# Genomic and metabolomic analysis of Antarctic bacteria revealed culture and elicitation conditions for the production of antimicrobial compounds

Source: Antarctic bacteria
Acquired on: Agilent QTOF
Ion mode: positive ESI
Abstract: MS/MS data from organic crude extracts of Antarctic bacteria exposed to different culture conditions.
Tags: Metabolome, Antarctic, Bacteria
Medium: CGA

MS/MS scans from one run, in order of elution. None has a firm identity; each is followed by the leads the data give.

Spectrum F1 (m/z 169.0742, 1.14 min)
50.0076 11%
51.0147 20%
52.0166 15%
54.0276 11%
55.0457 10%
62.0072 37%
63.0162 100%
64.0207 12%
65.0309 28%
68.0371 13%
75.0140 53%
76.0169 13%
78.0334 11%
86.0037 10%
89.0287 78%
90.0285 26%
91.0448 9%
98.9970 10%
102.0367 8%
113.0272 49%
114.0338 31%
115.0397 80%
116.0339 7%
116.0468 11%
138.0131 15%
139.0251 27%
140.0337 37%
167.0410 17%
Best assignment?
Ion formula C11H9N2+; adduct and structure open. A better scan would help confirm this. Much of the strong signal is not assigned to this ion.

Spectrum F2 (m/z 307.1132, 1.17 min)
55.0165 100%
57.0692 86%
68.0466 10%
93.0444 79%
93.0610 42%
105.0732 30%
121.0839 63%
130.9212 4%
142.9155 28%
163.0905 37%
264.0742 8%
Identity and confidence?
Small ions: 121.0839 C5H13O3+, 57.0692 C4H9+, 55.0165 C3H3O+. Tentative formulas, best first: C12H23N2O3S2+, score 0.19. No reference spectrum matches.

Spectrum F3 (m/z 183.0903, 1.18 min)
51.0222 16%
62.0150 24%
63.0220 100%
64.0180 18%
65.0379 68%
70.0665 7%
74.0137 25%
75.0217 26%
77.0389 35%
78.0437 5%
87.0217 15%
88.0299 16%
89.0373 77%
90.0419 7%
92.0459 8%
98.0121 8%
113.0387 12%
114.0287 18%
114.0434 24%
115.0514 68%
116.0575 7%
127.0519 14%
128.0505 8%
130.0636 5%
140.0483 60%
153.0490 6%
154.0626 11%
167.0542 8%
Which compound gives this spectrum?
[M+H]+ of C12H10N2; best candidate, uncertain: Harman, Cc1nccc2c1[nH]c1ccccc12. Confidence 0.53.
Peak formulas, by exact mass: 51.0222 = C4H3+ loss of C8H8N2 | 63.0220 = C5H3+ loss of C7H8N2 | 64.0180 = C4H2N+ loss of C8H9N | 65.0379 = C5H5+ loss of C7H6N2 | 77.0389 = C6H5+ loss of C6H6N2 | 89.0373 = C7H5+ loss of C5H6N2 | 113.0387 = C9H5+ loss of C3H6N2 | 128.0505 = C9H6N+ loss of C3H5N | 130.0636 = C9H8N+ loss of C3H3N | 140.0483 = C10H6N+ loss of C2H5N
Candidates for C12H10N2 [M+H]+, with the chance of each: 0.53 Harman, Cc1nccc2c1[nH]c1ccccc12 | 0.03 Marinoquinoline A, Cc1nc2ccccc2c2cc[nH]c12 | 0.44 none of these

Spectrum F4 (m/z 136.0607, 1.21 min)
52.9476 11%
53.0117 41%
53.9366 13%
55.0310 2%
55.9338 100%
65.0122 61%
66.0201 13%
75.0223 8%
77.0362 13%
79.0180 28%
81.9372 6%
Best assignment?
Ion formula C5H6N5+; adduct and structure open. A better scan would help confirm this.

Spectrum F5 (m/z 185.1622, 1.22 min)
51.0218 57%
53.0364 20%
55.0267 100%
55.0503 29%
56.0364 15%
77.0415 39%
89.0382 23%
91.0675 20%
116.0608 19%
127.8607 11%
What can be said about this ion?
Best ion formula, uncertain: C10H21N2O+. A better scan would help confirm this. Much of the strong signal is not assigned to this ion.

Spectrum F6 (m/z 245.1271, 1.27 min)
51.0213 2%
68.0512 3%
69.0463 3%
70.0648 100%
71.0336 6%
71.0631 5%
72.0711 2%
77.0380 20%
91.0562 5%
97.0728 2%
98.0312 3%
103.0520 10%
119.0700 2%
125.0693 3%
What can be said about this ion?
Likely formula C14H16N2O2 ([M+H]+, ion C14H17N2O2+). A better scan would help confirm this. Confidence 0.86.
Peak formulas, by exact mass: 70.0648 = C4H8N+ loss of C10H9NO2 | 77.0380 = C6H5+ loss of C8H12N2O2

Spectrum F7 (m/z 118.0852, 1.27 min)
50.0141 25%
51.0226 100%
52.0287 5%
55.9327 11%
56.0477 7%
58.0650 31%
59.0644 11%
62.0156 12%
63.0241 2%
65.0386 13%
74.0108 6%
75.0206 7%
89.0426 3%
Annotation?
Best ion formula, uncertain: C5H12NO2+. Confidence 0.67.
Peak formulas, by exact mass: 51.0226 = C4H3+ loss of CH9NO2 | 56.0477 = C3H6N+ loss of C2H6O2 | 58.0650 = C3H8N+ loss of C2H4O2 | 65.0386 = C5H5+ loss of 2 H2O + NH3

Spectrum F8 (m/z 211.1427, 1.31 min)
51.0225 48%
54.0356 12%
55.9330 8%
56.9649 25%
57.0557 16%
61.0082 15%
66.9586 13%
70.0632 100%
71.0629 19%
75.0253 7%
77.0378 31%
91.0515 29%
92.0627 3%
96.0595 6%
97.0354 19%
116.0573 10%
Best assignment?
Likely formula C11H18N2O2 ([M+H]+, ion C11H19N2O2+). A better scan would help confirm this. Confidence 0.80.
Peak formulas, by exact mass: 51.0225 = C4H3+ loss of C7H16N2O2 | 70.0632 = C4H8N+ loss of C7H11NO2 | 77.0378 = C6H5+ loss of C5H14N2O2 | 91.0515 = C2H7N2O2+ loss of C9H12

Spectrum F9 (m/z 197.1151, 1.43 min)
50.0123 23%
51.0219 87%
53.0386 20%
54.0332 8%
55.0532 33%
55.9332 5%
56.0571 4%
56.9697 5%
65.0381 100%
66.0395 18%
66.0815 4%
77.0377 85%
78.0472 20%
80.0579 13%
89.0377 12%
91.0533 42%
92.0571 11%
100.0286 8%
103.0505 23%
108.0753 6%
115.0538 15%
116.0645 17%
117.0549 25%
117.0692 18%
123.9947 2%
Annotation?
Likely formula C11H16O3 ([M+H]+, ion C11H17O3+). Confidence 0.82.
Peak formulas, by exact mass: 51.0219 = C4H3+ loss of C7H14O3 | 53.0386 = C4H5+ loss of C7H12O3 | 55.0532 = C4H7+ loss of C7H10O3 | 65.0381 = C5H5+ loss of C6H12O3 | 77.0377 = C6H5+ loss of C5H12O3 | 89.0377 = C7H5+ loss of C4H12O3 | 91.0533 = C7H7+ loss of C4H10O3 | 115.0538 = C9H7+ loss of C2H10O3 | 117.0549 = C5H9O3+ loss of C6H8 | 117.0692 = C9H9+ loss of C2H8O3

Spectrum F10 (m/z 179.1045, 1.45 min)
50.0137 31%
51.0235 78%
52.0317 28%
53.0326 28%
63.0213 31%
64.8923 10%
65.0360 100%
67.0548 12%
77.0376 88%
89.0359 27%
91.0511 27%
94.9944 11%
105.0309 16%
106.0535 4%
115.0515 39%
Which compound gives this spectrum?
Likely formula C11H14O2 ([M+H]+, ion C11H15O2+). A better scan would help confirm this. Confidence 0.87.
Peak formulas, by exact mass: 51.0235 = C4H3+ loss of C7H12O2 | 63.0213 = C5H3+ loss of C6H12O2 | 67.0548 = C5H7+ loss of C6H8O2 | 77.0376 = C6H5+ loss of C5H10O2

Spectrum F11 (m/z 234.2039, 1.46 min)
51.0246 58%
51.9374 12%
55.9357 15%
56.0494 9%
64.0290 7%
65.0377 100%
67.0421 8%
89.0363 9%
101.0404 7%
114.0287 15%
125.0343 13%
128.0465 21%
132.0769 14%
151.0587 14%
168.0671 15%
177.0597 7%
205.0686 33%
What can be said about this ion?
Best ion formula, uncertain: C12H28NO3+. A better scan would help confirm this. Much of the strong signal is not assigned to this ion.

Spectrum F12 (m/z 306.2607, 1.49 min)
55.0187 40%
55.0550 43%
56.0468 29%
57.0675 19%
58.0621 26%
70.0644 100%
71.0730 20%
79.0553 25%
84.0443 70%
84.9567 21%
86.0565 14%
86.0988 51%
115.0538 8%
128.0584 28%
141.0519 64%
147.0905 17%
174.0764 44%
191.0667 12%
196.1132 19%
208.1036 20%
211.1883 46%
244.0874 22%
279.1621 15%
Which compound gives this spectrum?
Best ion formula, uncertain: C16H36NO4+. A better scan would help confirm this. Much of the strong signal is not assigned to this ion.

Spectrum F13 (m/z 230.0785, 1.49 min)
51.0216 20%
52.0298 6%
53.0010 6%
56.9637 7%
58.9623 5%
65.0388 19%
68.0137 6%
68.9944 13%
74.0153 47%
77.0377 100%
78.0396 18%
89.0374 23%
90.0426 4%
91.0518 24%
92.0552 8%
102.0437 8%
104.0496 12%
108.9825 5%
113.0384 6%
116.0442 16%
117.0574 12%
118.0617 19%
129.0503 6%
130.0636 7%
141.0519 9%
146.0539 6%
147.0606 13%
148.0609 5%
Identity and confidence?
Best ion formula, uncertain: C13H12NO3+. Confidence 0.51.
Peak formulas, by exact mass: 51.0216 = C4H3+ loss of C9H9NO3 | 53.0010 = C3HO+ loss of C10H11NO2 | 65.0388 = C5H5+ loss of C8H7NO3 | 68.0137 = C3H2NO+ loss of C10H10O2 | 77.0377 = C6H5+ loss of C7H7NO3 | 89.0374 = C7H5+ loss of C6H7NO3 | 104.0496 = C7H6N+ loss of C6H6O3 | 113.0384 = C9H5+ loss of C4H7NO3 | 130.0636 = C9H8N+ loss of C4H4O3

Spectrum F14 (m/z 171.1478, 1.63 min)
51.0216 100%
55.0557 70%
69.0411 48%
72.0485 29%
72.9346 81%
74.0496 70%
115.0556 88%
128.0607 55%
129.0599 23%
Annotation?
Ion formula C9H19N2O+; adduct and structure open. A better scan would help confirm this. Much of the strong signal is not assigned to this ion.

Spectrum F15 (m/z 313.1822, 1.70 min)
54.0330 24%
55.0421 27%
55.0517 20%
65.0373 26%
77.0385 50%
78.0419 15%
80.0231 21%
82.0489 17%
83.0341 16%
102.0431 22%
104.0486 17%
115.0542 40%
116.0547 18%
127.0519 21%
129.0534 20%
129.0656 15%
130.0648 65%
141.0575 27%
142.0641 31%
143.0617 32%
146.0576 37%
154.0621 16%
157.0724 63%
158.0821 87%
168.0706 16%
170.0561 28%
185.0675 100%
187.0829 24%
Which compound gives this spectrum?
Small ions: 115.0542 C9H7+, 77.0385 C6H5+, 54.0330 C3H4N+. Formula: undetermined. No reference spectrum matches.

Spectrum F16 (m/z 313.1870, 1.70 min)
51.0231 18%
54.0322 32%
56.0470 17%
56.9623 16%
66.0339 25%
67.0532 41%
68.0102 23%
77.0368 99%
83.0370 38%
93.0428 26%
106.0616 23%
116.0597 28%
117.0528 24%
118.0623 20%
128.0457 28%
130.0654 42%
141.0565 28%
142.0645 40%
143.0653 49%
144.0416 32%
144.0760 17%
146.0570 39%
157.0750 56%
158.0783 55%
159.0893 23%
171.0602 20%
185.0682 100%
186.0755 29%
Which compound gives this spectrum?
Best ion formula, uncertain: C19H25N2O2+. A better scan would help confirm this. Much of the strong signal is not assigned to this ion.

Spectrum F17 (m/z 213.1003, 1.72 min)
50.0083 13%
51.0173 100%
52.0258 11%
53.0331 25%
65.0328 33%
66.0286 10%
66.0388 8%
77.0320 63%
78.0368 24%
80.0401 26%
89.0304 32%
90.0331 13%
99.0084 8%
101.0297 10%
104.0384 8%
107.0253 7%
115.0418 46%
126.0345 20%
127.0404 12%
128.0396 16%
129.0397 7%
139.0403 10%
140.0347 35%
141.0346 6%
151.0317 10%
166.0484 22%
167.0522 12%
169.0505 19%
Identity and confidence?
Best ion formula, uncertain: C13H13N2O+. A better scan would help confirm this. Much of the strong signal is not assigned to this ion.

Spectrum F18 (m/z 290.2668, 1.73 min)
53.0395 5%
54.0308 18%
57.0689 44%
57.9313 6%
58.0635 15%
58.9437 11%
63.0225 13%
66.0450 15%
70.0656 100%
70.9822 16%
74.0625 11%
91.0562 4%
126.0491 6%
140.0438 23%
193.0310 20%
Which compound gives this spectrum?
Best ion formula, uncertain: C16H36NO3+. Confidence 0.79.
Peak formulas, by exact mass: 53.0395 = C4H5+ | 57.0689 = C4H9+ | 58.0635 = C3H8N+ | 63.0225 = C5H3+ | 70.0656 = C4H8N+
Candidates for C16H32O3 [M+NH4]+, with the chance of each: 0.16 16-hydroxypalmitic acid, O=C(O)CCCCCCCCCCCCCCCO | 0.84 none of these

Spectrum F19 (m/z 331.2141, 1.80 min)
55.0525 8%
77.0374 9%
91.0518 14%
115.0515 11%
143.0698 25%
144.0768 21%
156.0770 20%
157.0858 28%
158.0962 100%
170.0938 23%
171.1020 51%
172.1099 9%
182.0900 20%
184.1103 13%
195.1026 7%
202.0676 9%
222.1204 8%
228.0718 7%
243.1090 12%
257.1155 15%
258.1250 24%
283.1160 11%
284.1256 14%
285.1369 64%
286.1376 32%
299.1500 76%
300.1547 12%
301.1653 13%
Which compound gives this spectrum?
Best ion formula, uncertain: C23H27N2+. A better scan would help confirm this. Much of the strong signal is not assigned to this ion.
